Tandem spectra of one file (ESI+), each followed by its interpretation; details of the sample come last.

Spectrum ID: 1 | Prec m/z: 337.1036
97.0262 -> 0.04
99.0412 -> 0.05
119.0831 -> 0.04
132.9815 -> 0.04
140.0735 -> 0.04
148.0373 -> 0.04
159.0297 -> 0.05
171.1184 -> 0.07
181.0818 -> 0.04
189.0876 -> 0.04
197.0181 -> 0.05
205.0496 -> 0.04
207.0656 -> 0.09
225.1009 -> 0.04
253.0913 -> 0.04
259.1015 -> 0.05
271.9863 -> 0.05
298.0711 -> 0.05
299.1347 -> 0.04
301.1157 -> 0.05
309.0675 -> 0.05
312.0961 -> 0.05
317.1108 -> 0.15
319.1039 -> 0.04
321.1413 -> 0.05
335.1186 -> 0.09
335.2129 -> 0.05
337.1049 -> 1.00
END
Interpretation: Ion formula probably C18H18NaO5+. A better scan would help confirm this. It comes off at 1.9 min.

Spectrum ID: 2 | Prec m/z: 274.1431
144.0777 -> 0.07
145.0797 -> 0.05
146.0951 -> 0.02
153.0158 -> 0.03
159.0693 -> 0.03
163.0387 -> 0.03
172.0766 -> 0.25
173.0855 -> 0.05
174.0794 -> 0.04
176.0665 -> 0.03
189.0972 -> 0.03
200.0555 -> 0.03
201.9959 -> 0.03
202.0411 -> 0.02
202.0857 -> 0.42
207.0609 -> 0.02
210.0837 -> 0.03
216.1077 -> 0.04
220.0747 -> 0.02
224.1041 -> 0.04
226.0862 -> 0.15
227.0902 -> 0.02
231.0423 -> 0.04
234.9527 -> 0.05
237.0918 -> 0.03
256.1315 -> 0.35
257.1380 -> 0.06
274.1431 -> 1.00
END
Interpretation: Ion formula C16H20NO3+; adduct and structure open. A better scan would help confirm this. Confidence 0.95. It comes off at 1.9 min.
Fragment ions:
- 146.0951 C10H12N+
- 163.0387 C9H7O3+
- 172.0766 C11H10NO+
- 202.0857 C12H12NO2+ (loss of C4H8O)
- 226.0862 C14H12NO2+ (loss of C2H8O)
- 256.1315 C16H18NO2+ (loss of H2O)
- 274.1431 C16H20NO3+ (precursor)

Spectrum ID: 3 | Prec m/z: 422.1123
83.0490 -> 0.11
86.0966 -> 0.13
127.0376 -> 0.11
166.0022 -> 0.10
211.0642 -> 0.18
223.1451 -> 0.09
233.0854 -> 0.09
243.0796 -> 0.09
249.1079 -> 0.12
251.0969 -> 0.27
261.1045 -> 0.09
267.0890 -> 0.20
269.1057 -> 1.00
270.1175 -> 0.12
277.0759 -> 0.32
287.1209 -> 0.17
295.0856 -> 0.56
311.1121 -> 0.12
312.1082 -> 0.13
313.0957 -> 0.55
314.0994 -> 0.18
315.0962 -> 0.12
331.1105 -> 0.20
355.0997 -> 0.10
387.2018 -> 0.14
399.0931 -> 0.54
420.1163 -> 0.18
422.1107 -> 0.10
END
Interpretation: Small ions: 86.0966 C5H12N+. Ranked ion formulas (unconfirmed): C16H24NO10S+ 0.08. It comes off at 2.1 min.

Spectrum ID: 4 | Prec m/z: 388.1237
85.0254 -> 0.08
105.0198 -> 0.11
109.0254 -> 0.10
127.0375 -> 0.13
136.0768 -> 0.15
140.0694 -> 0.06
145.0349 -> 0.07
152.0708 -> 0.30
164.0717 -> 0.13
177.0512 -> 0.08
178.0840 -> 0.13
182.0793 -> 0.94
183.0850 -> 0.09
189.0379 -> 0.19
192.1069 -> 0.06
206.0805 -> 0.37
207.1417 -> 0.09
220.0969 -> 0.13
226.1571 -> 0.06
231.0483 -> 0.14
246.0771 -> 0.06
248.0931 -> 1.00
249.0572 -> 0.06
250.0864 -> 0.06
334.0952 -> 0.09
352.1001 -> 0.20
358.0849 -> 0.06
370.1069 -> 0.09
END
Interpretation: C16H22NO10+; most likely C16H21NO10 as [M+H]+. No structure assigned. Confidence 0.76. It comes off at 2.1 min.
Fragment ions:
- 127.0375 C6H7O3+
- 136.0768 C8H10NO+
- 140.0694 C7H10NO2+
- 152.0708 C8H10NO2+
- 164.0717 C9H10NO2+
- 189.0379 C7H9O6+
- 206.0805 C11H12NO3+
- 220.0969 C12H14NO3+
- 231.0483 C9H11O7+
- 246.0771 C13H12NO4+
- 248.0931 C13H14NO4+
- 352.1001 C16H18NO8+ (loss of 2 H2O)

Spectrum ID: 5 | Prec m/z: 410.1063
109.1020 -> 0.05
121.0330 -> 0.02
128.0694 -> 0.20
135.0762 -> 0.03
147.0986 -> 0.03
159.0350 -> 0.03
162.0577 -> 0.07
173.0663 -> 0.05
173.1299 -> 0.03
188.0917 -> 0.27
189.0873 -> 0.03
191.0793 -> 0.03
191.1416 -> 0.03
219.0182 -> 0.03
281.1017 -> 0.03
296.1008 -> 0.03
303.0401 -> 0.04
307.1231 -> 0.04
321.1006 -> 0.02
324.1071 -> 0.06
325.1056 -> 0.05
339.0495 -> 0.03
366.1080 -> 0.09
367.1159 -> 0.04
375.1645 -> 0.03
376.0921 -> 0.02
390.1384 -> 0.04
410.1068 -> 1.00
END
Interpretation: C18H20NO10+; most likely C18H19NO10 as [M+H]+. No structure assigned. A better scan would help confirm this. Confidence 0.73. It comes off at 2.1 min.
Fragment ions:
- 109.1020 C8H13+
- 128.0694 C6H10NO2+
- 188.0917 C8H14NO4+
- 281.1017 C14H17O6+
- 324.1071 C15H18NO7+ (loss of C3H2O3)
- 339.0495 C18H11O7+ (loss of H9NO3)
- 410.1068 C18H20NO10+ (precursor)

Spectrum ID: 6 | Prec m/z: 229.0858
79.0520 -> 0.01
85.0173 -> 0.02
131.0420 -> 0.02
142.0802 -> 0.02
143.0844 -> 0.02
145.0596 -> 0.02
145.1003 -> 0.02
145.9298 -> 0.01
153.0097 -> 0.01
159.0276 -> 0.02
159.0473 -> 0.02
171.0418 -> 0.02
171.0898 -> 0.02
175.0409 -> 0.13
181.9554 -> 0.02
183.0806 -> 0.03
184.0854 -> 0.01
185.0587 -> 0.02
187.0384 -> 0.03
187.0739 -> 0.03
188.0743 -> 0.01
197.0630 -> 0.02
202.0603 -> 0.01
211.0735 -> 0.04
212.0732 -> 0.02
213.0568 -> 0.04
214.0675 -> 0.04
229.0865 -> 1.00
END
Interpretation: Ion formula C14H13O3+; adduct and structure open. May be an in-source fragment. It comes off at 2.2 min.

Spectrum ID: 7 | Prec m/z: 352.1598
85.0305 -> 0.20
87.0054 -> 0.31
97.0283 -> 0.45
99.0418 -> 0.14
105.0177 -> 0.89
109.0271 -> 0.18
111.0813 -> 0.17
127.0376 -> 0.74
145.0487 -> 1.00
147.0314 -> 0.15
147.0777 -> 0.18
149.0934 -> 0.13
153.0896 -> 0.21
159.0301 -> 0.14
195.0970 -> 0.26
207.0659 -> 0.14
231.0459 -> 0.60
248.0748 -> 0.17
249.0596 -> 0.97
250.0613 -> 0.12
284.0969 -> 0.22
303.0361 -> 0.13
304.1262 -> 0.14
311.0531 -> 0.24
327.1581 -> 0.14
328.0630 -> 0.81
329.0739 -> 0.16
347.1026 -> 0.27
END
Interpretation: Ion formula C14H26NO9+; adduct and structure open. It comes off at 2.0 min.

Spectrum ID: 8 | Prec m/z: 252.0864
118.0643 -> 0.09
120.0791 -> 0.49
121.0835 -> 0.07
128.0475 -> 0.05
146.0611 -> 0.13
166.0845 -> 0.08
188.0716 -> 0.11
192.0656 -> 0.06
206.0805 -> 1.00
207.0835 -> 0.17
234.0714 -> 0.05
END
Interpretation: Likely n-carboxyacetyl-d-phenylalanine, O=C(O)CC(=O)NC(Cc1ccccc1)C(=O)O (C12H13NO5, [M+H]+). Class: Carboxylic acids and derivatives. Confidence 0.72. It comes off at 2.0 min.
Fragment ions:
- 118.0643 C8H8N+
- 146.0611 C9H8NO+
- 166.0845 C9H12NO2+ (*NC(Cc1ccccc1)C(=O)O)
- 188.0716 C11H10NO2+ (loss of CH2O2 + H2O)
- 192.0656 C10H10NO3+ (*C(=O)NC(Cc1ccccc1)C(=O)O)
- 206.0805 C11H12NO3+ (loss of CH2O2)
Ranked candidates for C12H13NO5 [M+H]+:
- 0.72 n-carboxyacetyl-d-phenylalanine, O=C(O)CC(=O)NC(Cc1ccccc1)C(=O)O
- 0.28 not listed

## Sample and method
Species: Citrus sinensis
Acquired on: maXis 4G
Preparation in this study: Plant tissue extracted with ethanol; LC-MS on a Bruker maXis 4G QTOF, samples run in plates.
Sample: genotype: rootstock: 897 (Cleo x Flying Dragon Trifoliate); material: Leaf; hlb disease rating: 3; strain: Ruby Red; health: Non-Survivor
Title: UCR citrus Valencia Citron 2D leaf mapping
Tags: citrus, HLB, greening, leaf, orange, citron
